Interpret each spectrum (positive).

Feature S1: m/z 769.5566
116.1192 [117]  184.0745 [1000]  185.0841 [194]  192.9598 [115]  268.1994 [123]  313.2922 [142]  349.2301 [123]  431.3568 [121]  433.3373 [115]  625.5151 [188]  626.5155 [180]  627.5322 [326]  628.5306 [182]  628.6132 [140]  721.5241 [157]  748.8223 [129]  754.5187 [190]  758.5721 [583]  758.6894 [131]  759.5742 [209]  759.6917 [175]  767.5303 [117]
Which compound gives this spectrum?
Best ion formula, uncertain: C43H79NO8P+. What was isolated is the M+1 isotope of that ion. Observed at 9.6 min.

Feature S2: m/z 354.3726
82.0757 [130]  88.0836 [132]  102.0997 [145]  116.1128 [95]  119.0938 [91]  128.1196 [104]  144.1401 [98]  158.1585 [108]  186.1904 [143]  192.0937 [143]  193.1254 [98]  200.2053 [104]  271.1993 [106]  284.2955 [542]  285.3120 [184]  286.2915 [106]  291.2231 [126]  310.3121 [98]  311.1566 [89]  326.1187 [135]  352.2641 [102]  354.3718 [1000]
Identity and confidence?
Best ion formula, uncertain: C23H48NO+. Observed at 10.3 min.

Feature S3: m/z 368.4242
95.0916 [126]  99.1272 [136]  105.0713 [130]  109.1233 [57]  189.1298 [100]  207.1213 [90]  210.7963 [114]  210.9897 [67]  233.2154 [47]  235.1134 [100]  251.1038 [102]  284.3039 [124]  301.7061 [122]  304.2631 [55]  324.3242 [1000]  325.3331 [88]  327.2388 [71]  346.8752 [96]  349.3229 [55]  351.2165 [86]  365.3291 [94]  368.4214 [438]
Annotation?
Best ion formula, uncertain: C25H54N+. This scan alone may not settle the call. Much of the strong signal is not assigned to this ion. Observed at 10.4 min.

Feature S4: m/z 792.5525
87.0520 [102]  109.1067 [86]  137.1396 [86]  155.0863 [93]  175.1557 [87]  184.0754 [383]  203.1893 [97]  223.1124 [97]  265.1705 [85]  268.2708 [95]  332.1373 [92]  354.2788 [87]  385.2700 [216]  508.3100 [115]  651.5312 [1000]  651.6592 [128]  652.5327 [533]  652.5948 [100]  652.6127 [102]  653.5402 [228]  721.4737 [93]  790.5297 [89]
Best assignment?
Ion formula C45H79NO8P+; adduct and structure open. Likely class: Glycerophospholipids. Observed at 9.7 min.
Peak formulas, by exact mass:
- m/z 155.0863 C12H11+
- m/z 184.0754 C12H10NO+
- m/z 223.1124 C16H15O+
- m/z 385.2700 C18H42O6P+
- m/z 652.5327 C42H70NO4+ loss of C3H9O4P

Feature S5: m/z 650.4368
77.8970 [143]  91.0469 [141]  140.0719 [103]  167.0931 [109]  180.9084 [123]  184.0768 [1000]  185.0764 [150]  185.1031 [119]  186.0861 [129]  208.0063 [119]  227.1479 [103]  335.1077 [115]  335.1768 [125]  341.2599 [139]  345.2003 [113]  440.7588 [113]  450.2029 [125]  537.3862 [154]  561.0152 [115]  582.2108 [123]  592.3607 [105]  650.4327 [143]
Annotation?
Tentatively the lipid PC 25:1;O (C33H64NO9P, [M+H]+). Observed at 7.8 min.

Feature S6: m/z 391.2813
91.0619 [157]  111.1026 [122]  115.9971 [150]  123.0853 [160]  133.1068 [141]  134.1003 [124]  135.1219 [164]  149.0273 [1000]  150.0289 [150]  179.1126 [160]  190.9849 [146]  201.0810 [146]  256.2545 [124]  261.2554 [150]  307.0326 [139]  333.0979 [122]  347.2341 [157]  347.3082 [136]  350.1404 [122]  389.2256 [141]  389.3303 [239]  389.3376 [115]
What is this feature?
Best ion formula, uncertain: C24H39O4+. This scan alone may not settle the call. Much of the strong signal is not assigned to this ion. Observed at 10.0 min.

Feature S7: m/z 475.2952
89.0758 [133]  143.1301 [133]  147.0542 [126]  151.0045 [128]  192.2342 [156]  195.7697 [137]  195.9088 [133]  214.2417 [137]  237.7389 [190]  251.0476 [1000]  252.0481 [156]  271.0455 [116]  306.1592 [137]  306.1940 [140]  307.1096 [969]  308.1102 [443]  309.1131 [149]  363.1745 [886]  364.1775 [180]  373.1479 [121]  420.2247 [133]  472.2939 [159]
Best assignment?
Best ion formula, uncertain: C28H44O4P+. Much of the strong signal is not assigned to this ion. Observed at 8.7 min.

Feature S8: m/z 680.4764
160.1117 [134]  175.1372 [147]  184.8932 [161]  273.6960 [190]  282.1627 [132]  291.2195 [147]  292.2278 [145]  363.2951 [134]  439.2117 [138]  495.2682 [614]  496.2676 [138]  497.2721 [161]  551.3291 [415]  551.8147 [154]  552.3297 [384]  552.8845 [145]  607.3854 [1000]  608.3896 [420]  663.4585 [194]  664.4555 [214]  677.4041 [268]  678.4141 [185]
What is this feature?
Best ion formula, uncertain: C42H67NO4P+. This scan alone may not settle the call. Observed at 10.0 min.

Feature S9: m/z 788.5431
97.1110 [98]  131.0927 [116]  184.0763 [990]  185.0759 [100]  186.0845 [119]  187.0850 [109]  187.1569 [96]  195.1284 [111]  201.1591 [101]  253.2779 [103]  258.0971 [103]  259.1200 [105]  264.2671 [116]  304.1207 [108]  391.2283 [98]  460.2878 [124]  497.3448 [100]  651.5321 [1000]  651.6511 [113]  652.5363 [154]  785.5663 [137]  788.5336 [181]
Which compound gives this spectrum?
Best ion formula, uncertain: C42H79NO10P+. Likely class: Glycerophospholipids. Observed at 9.4 min.
Peak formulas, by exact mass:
- m/z 184.0763 C12H10NO+
- m/z 258.0971 C11H16NO6+
- m/z 259.1200 C15H17NO3+•
- m/z 264.2671 C18H34N+
- m/z 304.1207 C17H21O3P+•
- m/z 391.2283 C26H31O3+
- m/z 497.3448 C28H49O7+
- m/z 651.5321 C36H76O7P+ loss of C6H3NO3

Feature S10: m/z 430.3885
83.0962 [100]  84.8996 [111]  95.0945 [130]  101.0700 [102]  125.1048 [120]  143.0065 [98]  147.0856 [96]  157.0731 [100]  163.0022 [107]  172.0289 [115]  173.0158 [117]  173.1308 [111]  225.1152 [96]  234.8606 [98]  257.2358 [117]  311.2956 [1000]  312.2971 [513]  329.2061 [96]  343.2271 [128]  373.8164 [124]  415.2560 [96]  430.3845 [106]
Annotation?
Best ion formula, uncertain: C25H52NO4+. Observed at 8.0 min.

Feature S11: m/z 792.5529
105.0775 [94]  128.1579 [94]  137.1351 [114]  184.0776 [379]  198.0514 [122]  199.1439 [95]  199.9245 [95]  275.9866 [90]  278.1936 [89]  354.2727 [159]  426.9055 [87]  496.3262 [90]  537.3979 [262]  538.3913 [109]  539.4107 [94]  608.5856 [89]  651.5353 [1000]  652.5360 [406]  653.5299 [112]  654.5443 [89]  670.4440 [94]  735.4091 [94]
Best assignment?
Best ion formula, uncertain: C45H79NO8P+. Likely class: Glycerophospholipids. Observed at 8.6 min.
Peak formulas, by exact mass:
- m/z 198.0514 C5H13NO5P+
- m/z 538.3913 C34H52NO4+
- m/z 539.4107 C35H55O4+
- m/z 651.5353 C43H71O4+ loss of C2H8NO4P
- m/z 670.4440 C36H65NO8P+ loss of C9H14

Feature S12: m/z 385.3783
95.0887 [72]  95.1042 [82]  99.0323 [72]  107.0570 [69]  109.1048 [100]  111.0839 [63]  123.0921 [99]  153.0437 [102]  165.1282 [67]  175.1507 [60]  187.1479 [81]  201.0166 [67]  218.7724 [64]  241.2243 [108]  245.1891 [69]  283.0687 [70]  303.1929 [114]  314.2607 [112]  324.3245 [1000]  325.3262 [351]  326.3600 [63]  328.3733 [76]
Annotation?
Ion formula C23H49N2O2+; adduct and structure open. This scan alone may not settle the call. Observed at 7.7 min.
Peak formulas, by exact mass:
- m/z 123.0921 C7H11N2+
- m/z 165.1282 C11H17O+
- m/z 187.1479 C14H19+ loss of C9H30N2O2
- m/z 324.3245 C21H42NO+ loss of C2H7NO

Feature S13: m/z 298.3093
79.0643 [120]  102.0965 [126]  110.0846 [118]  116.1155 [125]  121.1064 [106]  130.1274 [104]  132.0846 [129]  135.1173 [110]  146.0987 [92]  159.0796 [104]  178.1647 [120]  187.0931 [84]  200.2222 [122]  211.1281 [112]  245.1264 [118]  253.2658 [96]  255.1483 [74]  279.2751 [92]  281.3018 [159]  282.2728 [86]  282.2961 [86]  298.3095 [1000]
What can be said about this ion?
Best ion formula, uncertain: C19H40NO+. Much of the strong signal is not assigned to this ion. Observed at 9.4 min.

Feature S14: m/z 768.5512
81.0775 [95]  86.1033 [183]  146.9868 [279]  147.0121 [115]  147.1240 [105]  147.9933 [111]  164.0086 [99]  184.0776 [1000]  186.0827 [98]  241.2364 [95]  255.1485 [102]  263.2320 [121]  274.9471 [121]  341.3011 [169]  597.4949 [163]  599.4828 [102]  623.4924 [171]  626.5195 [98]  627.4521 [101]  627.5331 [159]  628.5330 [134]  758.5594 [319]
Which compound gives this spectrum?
Best ion formula, uncertain: C43H79NO8P+. Much of the strong signal is not assigned to this ion. Observed at 9.7 min.

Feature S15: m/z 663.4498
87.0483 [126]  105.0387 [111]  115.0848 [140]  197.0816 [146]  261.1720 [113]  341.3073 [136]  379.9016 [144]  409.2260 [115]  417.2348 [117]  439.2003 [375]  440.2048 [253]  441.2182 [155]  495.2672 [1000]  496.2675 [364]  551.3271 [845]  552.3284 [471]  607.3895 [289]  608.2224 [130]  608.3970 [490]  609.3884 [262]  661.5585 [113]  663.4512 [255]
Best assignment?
[M+H]+ of C42H63O4P; best candidate, uncertain: Tris(2,4-di-tert-butylphenyl)phosphate, CC(C)(C)c1ccc(OP(=O)(Oc2ccc(C(C)(C)C)cc2C(C)(C)C)Oc2ccc(C(C)(C)C)cc2C(C)(C)C)c(C(C)(C)C)c1. Observed at 10.0 min.

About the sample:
Species: Mus musculus
Instrument: maXis
Extract: methanol-water (1:1)
Method: extraction methanol-water (1:1); C18 positive ESI
Health: healthy
Genotype: germ free
Sex: female
Title: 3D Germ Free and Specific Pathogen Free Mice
